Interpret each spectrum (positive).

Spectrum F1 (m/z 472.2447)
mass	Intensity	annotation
472.2445	100	precursor
222.1126	29	C12H16NO3+
310.2127	10	C16H28N3O3+
293.1861	5	C16H25N2O3+
234.1125	4	C13H16NO3+
163.0390	4	C9H7O3+
239.1390	2	C12H19N2O3+
72.0815	2	C4H10N+
86.0970	1	C5H12N+
455.2180	1	C25H31N2O6+ (loss of NH3)
Interpretation: Tentatively O=C(C=Cc1ccc(O)c(O)c1)NCCCCNCCCNC(=O)CCc1ccc(O)c(O)c1 or a related isomer (C25H33N3O6, [M+H]+). Likely class: Phenols. RT 3.8 min.
Candidates for C25H33N3O6 [M+H]+, with the chance of each: O=C(C=Cc1ccc(O)c(O)c1)NCCCCNCCCNC(=O)CCc1ccc(O)c(O)c1, p=37% | NCCCCN(CCCNC(=O)CCc1ccc(O)c(O)c1)C(=O)C=Cc1ccc(O)c(O)c1 (in silico), p=3% | something else, p=60%

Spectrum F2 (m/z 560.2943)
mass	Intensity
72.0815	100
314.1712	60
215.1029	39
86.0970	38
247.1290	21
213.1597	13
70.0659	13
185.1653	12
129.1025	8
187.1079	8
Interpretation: Low-mass fragments fit 129.1025 C6H13N2O+, 86.0970 C5H12N+, 72.0815 C4H10N+, 70.0659 C4H8N+. Often a marker: 86.0970 (leucine or isoleucine immonium); isomers are possible. RT 3.8 min.

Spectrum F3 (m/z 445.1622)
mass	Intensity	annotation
445.1615	100	precursor
86.0970	12	C5H12N+
383.1611	10	C16H28N2NaO5S+ (loss of CH2O3)
70.0659	9	C4H8N+
343.1296	7	C13H24N2NaO5S+
301.1194	6
129.1025	4	C6H13N2O+
72.0815	4	C4H10N+
427.1513	3	C17H28N2NaO7S+ (loss of H2O)
84.0814	3	C5H10N+
Interpretation: Likely formula C17H30N2O8S ([M+Na]+, ion C17H30N2NaO8S+). This ion alone may not settle the call. RT 3.8 min.

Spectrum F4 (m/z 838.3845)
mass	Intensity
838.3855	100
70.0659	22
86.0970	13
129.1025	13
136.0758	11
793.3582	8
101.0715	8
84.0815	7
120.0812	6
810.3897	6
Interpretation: Precursor loses CO to 810.3897. Low-mass fragments fit 136.0758 C8H10NO+, 129.1025 C6H13N2O+, 120.0812 C8H10N+, 101.0715 C4H9N2O+, 86.0970 C5H12N+, 84.0815 C5H10N+, 70.0659 C4H8N+. Often a marker: 136.0758 (tyrosine immonium), 120.0812 (phenylalanine immonium), 86.0970 (leucine or isoleucine immonium); isomers are possible. RT 3.8 min.

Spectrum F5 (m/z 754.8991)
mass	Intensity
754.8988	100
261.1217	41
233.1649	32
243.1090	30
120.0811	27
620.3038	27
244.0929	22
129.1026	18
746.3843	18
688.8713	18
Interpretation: Low-mass fragments fit 129.1026 C6H13N2O+, 120.0811 C8H10N+. Often a marker: 120.0811 (phenylalanine immonium); isomers are possible. RT 3.9 min.

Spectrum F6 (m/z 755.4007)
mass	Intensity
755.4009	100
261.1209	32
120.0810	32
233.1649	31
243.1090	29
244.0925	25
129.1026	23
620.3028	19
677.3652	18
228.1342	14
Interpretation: Low-mass fragments fit 129.1026 C6H13N2O+, 120.0810 C8H10N+. Often a marker: 120.0810 (phenylalanine immonium); isomers are possible. RT 3.9 min.

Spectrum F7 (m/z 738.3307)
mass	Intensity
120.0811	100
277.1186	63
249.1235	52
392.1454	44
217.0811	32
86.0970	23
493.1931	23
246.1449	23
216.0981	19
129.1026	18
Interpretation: Tentative formulas, best first: C32H48N7O13+ (100% of fragment height); C43H49ClN3O6+ (94% of fragment height). Low-mass fragments fit 129.1026 C6H13N2O+, 120.0811 C8H10N+, 86.0970 C5H12N+. Often a marker: 120.0811 (phenylalanine immonium), 86.0970 (leucine or isoleucine immonium); isomers are possible. RT 3.9 min.

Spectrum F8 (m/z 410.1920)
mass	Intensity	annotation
251.1027	100	C12H15N2O4+
410.1867	45
136.0758	17	C8H10NO+
279.0977	9	C13H15N2O5+
86.0970	8	C5H12N+
233.0923	6	C12H13N2O3+
72.0815	5	C4H10N+
132.1021	5	C6H14NO2+
191.0815	4	C10H11N2O2+
206.0813	3
Interpretation: Tentatively Asp-Tyr-Ile, CCC(C)C(NC(=O)C(Cc1ccc(O)cc1)NC(=O)C(N)CC(=O)O)C(=O)O or a related isomer (C19H27N3O7, [M+H]+). Likely class: Polypeptides. RT 3.9 min.
Candidates for C19H27N3O7 [M+H]+, with the chance of each: Asp-Tyr-Leu, CC(C)CC(NC(=O)C(Cc1ccc(O)cc1)NC(=O)C(N)CC(=O)O)C(=O)O, p=27% | Asp-Tyr-Ile, CCC(C)C(NC(=O)C(Cc1ccc(O)cc1)NC(=O)C(N)CC(=O)O)C(=O)O, p=17% | something else, p=56%

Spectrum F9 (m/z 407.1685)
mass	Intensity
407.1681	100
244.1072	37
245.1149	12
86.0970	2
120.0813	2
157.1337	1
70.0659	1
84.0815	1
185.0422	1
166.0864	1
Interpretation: Precursor loses C6H10O5 to 245.1149. Low-mass fragments fit 86.0970 C5H12N+. RT 4.3 min.

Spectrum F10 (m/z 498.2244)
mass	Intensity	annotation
480.2135	100	C26H30N3O6+ (loss of H2O)
213.1235	46	C10H17N2O3+
313.1184	43	C17H17N2O4+
498.2249	15	precursor
70.0659	7	C4H8N+
116.0710	3
127.0869	3
72.0815	3
420.1918	2
286.1552	2
Interpretation: Ion formula probably C26H32N3O7+. RT 4.3 min.

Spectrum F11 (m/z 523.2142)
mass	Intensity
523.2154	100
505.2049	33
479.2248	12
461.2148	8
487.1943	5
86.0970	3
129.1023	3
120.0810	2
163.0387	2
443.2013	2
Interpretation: Tentative formulas, best first: C21H35N2O13+ (96% of fragment height). Top candidate: [M+H]+ of C21H34N2O13. If C21H35N2O13+: assigned ions: 505.2049 C21H33N2O12+, 487.1943 C21H31N2O11+, 479.2248 C20H35N2O11+, 461.2148 C20H33N2O10+, 163.0387 C9H7O3+, 129.1023 C6H13N2O+, 120.0810 C8H10N+, 86.0970 C5H12N+. Precursor loses H2O to 505.2049, 2 H2O to 487.1943, CO2 to 479.2248. RT 4.3 min.

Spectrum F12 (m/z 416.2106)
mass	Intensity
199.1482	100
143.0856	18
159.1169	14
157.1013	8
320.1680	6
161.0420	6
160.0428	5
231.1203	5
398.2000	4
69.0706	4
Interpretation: Tentative formulas, best first: C20H34NO6S+ (95% of fragment height). If C20H34NO6S+: main product ions: 320.1680 C18H26NO2S+, 199.1482 C15H19+, 161.0420 C10H9S+, 160.0428 C6H10NO2S+, 159.1169 C12H15+, 157.1013 C12H13+, 143.0856 C11H11+. RT 4.3 min.

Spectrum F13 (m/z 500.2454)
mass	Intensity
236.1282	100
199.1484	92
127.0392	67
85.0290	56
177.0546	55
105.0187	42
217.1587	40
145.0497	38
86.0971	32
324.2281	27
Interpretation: Low-mass fragments fit 127.0392 C6H7O3+, 105.0187 C3H5O4+, 86.0971 C5H12N+, 85.0290 C4H5O2+. Often a marker: 86.0971 (leucine or isoleucine immonium); isomers are possible. RT 4.3 min.

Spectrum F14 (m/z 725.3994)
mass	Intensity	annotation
440.2508	100	C20H34N5O6+
423.2238	24	C20H31N4O6+
286.1556	11	C16H20N3O2+
86.0970	11	C5H12N+
70.0659	9	C4H8N+
343.1979	9	C15H27N4O5+
308.1971	7	C16H26N3O3+
211.1444	6	C11H19N2O2+
72.0815	5	C4H10N+
127.0868	4
Interpretation: Ion formula probably C36H53N8O8+. RT 4.3 min.

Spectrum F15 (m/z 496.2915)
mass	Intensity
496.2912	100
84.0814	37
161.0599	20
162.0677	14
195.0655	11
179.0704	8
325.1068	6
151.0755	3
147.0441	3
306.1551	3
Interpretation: Tentative formulas, best first: C26H42NO8+ (88% of fragment height). If C26H42NO8+: peaks explained: 306.1551 C13H24NO7+, 195.0655 C10H11O4+, 179.0704 C10H11O3+, 161.0599 C10H9O2+, 151.0755 C9H11O2+, 147.0441 C9H7O2+, 84.0814 C5H10N+. RT 4.4 min.

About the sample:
Organism listed for the study: Viridiplantae
Mass spectrometer: Orbitrap Fusion
Setting: botanical garden, adult live plants
Data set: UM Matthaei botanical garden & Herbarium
